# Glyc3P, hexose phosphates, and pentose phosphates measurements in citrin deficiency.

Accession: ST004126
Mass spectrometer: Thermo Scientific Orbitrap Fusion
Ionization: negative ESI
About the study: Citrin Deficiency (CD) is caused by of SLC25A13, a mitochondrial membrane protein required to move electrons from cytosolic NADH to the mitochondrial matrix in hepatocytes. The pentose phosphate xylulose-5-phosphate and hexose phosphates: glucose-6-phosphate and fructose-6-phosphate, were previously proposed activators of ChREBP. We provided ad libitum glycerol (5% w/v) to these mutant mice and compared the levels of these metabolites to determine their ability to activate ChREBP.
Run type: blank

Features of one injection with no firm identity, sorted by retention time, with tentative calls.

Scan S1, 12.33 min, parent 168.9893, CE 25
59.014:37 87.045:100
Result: No confident match or formula.

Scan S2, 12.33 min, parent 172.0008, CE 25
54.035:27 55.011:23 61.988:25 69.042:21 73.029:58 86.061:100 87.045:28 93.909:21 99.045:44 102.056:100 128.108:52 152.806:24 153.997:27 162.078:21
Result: Not annotated.

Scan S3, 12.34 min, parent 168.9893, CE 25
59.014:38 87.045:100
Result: Unknown.

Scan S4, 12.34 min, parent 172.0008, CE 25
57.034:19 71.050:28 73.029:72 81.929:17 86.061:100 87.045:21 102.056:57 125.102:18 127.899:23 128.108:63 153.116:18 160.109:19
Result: Unassigned.

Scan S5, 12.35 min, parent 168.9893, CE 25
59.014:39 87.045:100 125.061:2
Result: Not annotated.

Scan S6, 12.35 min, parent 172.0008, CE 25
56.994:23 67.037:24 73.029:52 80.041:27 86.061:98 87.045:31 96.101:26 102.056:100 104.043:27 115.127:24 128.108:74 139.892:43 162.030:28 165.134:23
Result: No annotation.

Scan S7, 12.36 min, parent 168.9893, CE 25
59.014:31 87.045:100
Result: No annotation.

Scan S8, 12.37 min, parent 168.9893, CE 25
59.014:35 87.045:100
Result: Unknown.
